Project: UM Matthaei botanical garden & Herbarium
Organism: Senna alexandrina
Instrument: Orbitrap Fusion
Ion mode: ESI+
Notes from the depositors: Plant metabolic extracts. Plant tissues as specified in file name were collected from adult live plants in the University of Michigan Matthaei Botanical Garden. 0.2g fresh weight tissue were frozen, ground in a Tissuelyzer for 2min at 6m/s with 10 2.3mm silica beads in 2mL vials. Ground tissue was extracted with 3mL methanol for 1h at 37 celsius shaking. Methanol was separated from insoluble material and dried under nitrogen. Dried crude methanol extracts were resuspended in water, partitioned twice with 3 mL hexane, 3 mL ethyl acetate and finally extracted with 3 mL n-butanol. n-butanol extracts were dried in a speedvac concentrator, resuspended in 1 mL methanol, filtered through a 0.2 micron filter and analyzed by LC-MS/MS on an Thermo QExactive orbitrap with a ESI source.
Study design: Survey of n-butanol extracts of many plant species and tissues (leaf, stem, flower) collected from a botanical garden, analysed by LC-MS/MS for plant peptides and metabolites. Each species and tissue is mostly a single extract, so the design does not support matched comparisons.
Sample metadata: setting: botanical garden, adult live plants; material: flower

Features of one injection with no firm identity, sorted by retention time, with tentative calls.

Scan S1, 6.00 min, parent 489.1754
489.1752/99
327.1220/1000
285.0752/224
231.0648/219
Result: Tentative composition C25H29O10+. Estimated probability 0.69.
Assigned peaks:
  m/z 231.0648 C13H11O4+
  m/z 285.0752 C16H13O5+
  m/z 327.1220 C19H19O5+
  m/z 489.1752 precursor

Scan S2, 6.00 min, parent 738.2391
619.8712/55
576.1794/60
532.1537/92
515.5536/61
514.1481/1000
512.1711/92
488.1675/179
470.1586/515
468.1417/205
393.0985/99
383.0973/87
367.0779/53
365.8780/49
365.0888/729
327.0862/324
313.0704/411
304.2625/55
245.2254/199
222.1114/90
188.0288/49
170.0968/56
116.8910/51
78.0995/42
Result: Tentative composition C37H40NO15+. Another ion of the same compound would help confirm this. Estimated probability 0.72.
Assigned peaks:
  m/z 170.0968 C12H12N+
  m/z 245.2254 C18H29+
  m/z 313.0704 C17H13O6+
  m/z 327.0862 C18H15O6+
  m/z 365.0888 C17H17O9+
  m/z 383.0973 C17H19O10+
  m/z 393.0985 C22H17O7+
  m/z 468.1417 C25H24O9+•
  m/z 470.1586 C28H24NO6+
  m/z 488.1675 C25H28O10+•
  m/z 512.1711 C30H26NO7+

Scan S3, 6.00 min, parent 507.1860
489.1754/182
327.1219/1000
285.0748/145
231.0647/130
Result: Ion C25H31O11+, likely [M+H]+ of C25H30O11; structure open. Estimated probability 0.71.
Assigned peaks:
  m/z 231.0647 C13H11O4+
  m/z 285.0748 C16H13O5+
  m/z 327.1219 C19H19O5+
  m/z 489.1754 C25H29O10+

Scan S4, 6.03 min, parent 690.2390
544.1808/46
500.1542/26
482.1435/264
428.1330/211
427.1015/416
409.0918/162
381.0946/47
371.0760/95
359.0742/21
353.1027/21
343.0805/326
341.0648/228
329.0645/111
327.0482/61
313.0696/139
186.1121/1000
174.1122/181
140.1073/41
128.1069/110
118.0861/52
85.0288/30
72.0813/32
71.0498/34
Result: Formula candidates: C33H40NO15+, score 0.56; C31H41NNaO15+, score 0.09. Under C33H40NO15+: fragments: 544.1808 C27H30NO11+, 482.1435 C25H24NO9+, 428.1330 C22H22NO8+, 427.1015 C22H19O9+, 409.0918 C22H17O8+, 371.0760 C19H15O8+, 343.0805 C18H15O7+, 341.0648 C18H13O7+, 329.0645 C17H13O7+, 313.0696 C17H13O6+, 186.1121 C9H16NO3+, 174.1122 C8H16NO3+. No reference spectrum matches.

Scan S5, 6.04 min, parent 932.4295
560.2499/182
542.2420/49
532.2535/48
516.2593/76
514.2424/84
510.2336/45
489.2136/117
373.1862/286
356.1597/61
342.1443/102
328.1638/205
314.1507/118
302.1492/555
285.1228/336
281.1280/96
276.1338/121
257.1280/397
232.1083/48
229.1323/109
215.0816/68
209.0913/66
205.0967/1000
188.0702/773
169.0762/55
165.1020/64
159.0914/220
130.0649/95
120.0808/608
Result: Low-mass fragments fit 159.0914 C10H11N2+, 130.0649 C9H8N+, 120.0808 C8H10N+. No formula scored well. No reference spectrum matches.

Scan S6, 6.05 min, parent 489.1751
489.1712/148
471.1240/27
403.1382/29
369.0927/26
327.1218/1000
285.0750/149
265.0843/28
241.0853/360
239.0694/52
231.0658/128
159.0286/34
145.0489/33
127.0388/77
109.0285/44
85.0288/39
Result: Tentative composition C25H29O10+. Estimated probability 0.69.
Assigned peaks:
  m/z 109.0285 C6H5O2+
  m/z 127.0388 C6H7O3+
  m/z 231.0658 C13H11O4+
  m/z 239.0694 C15H11O3+
  m/z 241.0853 C15H13O3+
  m/z 285.0750 C16H13O5+
  m/z 327.1218 C19H19O5+
  m/z 489.1712 precursor

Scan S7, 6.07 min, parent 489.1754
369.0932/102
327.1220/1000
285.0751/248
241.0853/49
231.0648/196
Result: Tentative composition C25H29O10+. Estimated probability 0.69.
Assigned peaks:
  m/z 231.0648 C13H11O4+
  m/z 241.0853 C15H13O3+
  m/z 285.0751 C16H13O5+
  m/z 327.1220 C19H19O5+

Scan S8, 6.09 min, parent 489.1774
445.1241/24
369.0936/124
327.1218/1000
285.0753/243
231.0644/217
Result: Tentative composition C25H29O10+. Estimated probability 0.69.
Assigned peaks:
  m/z 231.0644 C13H11O4+
  m/z 285.0753 C16H13O5+
  m/z 327.1218 C19H19O5+

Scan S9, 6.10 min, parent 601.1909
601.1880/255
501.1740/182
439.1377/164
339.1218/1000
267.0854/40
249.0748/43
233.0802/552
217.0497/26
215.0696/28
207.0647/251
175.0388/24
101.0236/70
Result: Ion C28H34NaO13+, likely [M+Na]+ of C28H34O13; structure open. Another ion of the same compound would help confirm this. Estimated probability 0.90.
Assigned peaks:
  m/z 101.0236 C4H5O3+
  m/z 207.0647 C11H11O4+
  m/z 233.0802 C13H13O4+
  m/z 439.1377 C22H24NaO8+
  m/z 601.1880 precursor

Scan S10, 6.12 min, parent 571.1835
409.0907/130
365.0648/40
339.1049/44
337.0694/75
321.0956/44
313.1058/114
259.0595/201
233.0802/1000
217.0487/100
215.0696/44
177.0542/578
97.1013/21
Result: Formula candidates: C29H31O12+, score 0.20. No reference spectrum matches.

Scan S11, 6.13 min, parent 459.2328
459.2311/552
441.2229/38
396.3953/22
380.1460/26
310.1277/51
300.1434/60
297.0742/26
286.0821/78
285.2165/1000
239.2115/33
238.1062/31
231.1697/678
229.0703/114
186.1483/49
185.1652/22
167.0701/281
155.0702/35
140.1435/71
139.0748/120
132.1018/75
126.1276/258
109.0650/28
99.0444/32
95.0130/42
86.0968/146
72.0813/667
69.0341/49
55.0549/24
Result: Formula candidates: C21H35N2O9+, score 0.59. The first would be C21H34N2O9 as [M+H]+. Under C21H35N2O9+: peaks explained: 310.1277 C15H20NO6+, 300.1434 C14H22NO6+, 285.2165 C15H29N2O3+, 231.1697 C11H23N2O3+, 229.0703 C10H13O6+, 186.1483 C10H20NO2+, 167.0701 C9H11O3+, 140.1435 C9H18N+, 139.0748 C8H11O2+, 132.1018 C6H14NO2+, 126.1276 C8H16N+, 95.0130 C5H3O2+, 86.0968 C5H12N+, 72.0813 C4H10N+, 69.0341 C4H5O+. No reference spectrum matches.

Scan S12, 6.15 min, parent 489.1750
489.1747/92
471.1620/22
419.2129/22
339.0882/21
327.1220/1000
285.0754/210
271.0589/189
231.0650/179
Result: Tentative composition C25H29O10+. Estimated probability 0.69.
Assigned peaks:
  m/z 231.0650 C13H11O4+
  m/z 285.0754 C16H13O5+
  m/z 327.1220 C19H19O5+
  m/z 489.1747 precursor

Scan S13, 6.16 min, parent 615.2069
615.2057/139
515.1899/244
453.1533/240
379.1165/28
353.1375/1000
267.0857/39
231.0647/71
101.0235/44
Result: Ion C31H35O13+, likely [M+H]+ of C31H34O13; structure open. Estimated probability 0.73.
Assigned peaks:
  m/z 101.0235 C4H5O3+
  m/z 231.0647 C13H11O4+
  m/z 353.1375 C21H21O5+
  m/z 453.1533 C25H25O8+
  m/z 515.1899 C27H31O10+
  m/z 615.2057 precursor

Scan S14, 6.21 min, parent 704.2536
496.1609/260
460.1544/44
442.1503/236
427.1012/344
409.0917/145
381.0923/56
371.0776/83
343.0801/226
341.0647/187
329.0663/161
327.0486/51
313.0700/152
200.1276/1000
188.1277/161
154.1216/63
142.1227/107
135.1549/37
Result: Ion C34H42NO15+, likely [M+H]+ of C34H41NO15; structure open. Estimated probability 0.71.
Assigned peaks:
  m/z 142.1227 C8H16NO+
  m/z 188.1277 C9H18NO3+
  m/z 200.1276 C10H18NO3+
  m/z 313.0700 C17H13O6+
  m/z 327.0486 C17H11O7+
  m/z 329.0663 C17H13O7+
  m/z 341.0647 C18H13O7+
  m/z 343.0801 C18H15O7+
  m/z 371.0776 C19H15O8+
  m/z 409.0917 C22H17O8+
  m/z 427.1012 C22H19O9+
  m/z 442.1503 C23H24NO8+
  m/z 496.1609 C26H26NO9+

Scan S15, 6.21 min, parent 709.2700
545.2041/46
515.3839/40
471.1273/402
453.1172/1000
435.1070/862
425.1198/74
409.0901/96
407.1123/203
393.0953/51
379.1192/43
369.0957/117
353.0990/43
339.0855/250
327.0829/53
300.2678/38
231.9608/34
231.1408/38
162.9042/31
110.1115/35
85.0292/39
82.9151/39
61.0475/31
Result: Tentative composition C34H45O16+. Another ion of the same compound would help confirm this. Much of the strong signal is not assigned to this ion.

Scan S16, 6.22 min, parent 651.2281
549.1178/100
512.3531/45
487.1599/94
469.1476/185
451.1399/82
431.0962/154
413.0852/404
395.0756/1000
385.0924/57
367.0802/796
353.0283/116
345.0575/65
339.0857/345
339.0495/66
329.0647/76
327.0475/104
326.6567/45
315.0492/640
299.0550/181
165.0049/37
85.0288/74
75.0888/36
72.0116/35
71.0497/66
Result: Tentative composition C31H39O15+. This scan alone may not settle the call. Estimated probability 0.69.
Assigned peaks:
  m/z 71.0497 C4H7O+
  m/z 85.0288 C4H5O2+
  m/z 299.0550 C16H11O6+
  m/z 315.0492 C16H11O7+
  m/z 329.0647 C17H13O7+
  m/z 339.0495 C18H11O7+
  m/z 339.0857 C19H15O6+
  m/z 367.0802 C20H15O7+
  m/z 385.0924 C20H17O8+
  m/z 413.0852 C21H17O9+
  m/z 431.0962 C21H19O10+
  m/z 469.1476 C25H25O9+
  m/z 487.1599 C25H27O10+

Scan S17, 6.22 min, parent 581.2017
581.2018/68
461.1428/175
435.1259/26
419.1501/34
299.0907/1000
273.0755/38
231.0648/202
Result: Tentative composition C31H33O11+. This scan alone may not settle the call. Estimated probability 0.77.
Assigned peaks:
  m/z 231.0648 C13H11O4+
  m/z 299.0907 C17H15O5+
  m/z 461.1428 C23H25O10+
  m/z 581.2018 precursor

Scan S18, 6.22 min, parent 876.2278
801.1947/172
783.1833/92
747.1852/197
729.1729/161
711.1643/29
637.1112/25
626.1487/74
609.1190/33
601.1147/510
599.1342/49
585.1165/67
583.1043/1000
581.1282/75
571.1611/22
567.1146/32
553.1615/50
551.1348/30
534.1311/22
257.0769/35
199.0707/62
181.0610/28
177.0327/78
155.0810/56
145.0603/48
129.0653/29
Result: Neutral losses: C2H5NO2 to 801.1947, C5H7NO3 to 747.1852. No formula scored well. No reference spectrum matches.

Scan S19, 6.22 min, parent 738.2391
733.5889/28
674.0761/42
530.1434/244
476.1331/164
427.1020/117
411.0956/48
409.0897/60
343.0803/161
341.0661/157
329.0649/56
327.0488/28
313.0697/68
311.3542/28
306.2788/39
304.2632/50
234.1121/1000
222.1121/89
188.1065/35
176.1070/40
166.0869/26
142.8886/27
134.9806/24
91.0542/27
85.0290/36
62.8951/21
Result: Formula candidates: C37H40NO15+, score 0.49. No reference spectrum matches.
